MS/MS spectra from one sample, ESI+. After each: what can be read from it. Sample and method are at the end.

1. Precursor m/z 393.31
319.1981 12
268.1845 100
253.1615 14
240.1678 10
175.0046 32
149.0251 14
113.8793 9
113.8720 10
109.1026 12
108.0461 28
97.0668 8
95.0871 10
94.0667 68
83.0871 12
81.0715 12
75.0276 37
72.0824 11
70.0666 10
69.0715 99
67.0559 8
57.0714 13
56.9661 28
Likely siloxane background ion. A better scan would help confirm this. Retention time: 81 s.

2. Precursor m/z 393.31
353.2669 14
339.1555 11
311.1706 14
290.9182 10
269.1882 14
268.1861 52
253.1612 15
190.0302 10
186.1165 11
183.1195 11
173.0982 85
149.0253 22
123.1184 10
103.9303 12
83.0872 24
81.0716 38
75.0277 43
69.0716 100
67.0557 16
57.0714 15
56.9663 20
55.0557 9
Likely siloxane background ion. A better scan would help confirm this. Retention time: 43 s.

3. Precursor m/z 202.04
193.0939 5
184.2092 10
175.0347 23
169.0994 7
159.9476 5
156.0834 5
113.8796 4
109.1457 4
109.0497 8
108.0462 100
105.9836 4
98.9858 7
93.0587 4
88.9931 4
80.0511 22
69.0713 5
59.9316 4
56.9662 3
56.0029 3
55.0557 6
Likely inorganic or metal-containing ion. A better scan would help confirm this. Retention time: 29 s.

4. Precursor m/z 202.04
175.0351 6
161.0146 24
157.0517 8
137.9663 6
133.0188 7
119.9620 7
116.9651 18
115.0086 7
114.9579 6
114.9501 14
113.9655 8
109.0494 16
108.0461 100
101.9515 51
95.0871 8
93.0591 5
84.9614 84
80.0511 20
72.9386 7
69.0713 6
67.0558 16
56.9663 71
Likely inorganic or metal-containing ion. A better scan would help confirm this. Retention time: 82 s.

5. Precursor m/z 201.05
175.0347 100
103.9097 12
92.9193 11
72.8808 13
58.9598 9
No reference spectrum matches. Formula: undetermined. Retention time: 224 s.

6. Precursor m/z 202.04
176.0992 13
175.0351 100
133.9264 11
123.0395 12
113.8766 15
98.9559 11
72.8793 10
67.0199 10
Likely inorganic or metal-containing ion. A better scan would help confirm this. Retention time: 241 s.

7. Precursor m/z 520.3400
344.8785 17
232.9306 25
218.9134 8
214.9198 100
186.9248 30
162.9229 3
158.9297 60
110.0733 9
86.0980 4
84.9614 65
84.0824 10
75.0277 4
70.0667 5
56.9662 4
Likely siloxane background ion. A better scan would help confirm this. Retention time: 94 s.

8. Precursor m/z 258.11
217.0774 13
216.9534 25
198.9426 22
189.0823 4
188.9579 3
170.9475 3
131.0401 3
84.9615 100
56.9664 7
Likely inorganic or metal-containing ion. Retention time: 107 s.

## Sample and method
Listed for the study as a whole: Bacteria, Fungi
Mass spectrometer: Q Exactive Plus
Study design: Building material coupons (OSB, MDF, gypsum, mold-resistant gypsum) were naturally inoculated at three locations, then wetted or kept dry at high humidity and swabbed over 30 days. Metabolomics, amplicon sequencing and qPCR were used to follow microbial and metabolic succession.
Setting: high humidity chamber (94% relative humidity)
Material: building material coupon swab
Project: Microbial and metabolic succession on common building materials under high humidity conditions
